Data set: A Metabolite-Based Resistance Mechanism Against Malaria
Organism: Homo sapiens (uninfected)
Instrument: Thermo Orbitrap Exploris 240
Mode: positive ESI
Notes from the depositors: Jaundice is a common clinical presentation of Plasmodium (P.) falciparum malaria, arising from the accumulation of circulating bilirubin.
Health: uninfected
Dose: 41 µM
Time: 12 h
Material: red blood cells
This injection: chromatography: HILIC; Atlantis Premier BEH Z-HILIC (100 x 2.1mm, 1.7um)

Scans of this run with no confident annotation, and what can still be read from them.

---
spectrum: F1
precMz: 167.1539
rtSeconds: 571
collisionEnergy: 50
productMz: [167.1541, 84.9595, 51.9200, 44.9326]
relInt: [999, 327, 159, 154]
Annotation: Best ion formula, uncertain: C10H19N2+.

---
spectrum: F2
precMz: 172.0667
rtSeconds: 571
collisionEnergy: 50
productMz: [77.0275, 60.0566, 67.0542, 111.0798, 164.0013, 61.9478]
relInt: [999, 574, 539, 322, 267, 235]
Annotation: Small ions: 111.0798 C7H11O+. The spectrum may be mixed.

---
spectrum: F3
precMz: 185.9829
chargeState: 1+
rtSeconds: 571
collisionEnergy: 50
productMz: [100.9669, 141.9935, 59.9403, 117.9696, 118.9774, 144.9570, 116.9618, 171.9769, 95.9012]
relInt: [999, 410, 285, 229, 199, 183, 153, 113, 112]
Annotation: Likely inorganic or metal-containing ion.

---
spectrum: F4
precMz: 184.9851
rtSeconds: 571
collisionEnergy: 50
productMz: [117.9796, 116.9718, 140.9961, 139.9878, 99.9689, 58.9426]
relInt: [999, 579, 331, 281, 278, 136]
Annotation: Likely inorganic or metal-containing ion.

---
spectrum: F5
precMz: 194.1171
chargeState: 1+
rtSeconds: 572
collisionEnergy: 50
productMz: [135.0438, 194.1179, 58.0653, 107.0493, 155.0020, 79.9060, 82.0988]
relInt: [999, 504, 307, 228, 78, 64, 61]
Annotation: Losses from the precursor: C3H9N to 135.0438. Small ions: 107.0493 C7H7O+, 58.0653 C3H8N+.

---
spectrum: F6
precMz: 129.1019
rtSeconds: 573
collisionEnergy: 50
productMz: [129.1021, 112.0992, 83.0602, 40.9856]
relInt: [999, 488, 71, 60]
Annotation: Likely formula C6H12N2O ([M+H]+, ion C6H13N2O+).
Fragment ions: 129.1021: precursor; 83.0602: C4H7N2+ (C2H6O lost)
Ranked candidates for C6H12N2O [M+H]+: N-(3,4,5,6-tetrahydro-2H-azepin-7-yl)hydroxylamine, ONC1=NCCCCC1, p=28%; something else, p=72%

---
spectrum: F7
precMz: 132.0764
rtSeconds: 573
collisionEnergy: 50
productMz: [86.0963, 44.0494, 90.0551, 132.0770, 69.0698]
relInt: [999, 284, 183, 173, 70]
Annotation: Composition C4H10N3O2+; not identified further. Much of the strong signal is not assigned to this ion. The spectrum may be mixed.

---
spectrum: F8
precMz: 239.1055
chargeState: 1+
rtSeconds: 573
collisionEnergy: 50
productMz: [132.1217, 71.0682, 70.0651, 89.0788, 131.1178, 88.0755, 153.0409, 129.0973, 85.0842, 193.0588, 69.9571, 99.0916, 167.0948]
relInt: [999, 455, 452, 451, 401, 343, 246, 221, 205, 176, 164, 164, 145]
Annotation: Composition C8H19N2O4S+; not identified further.
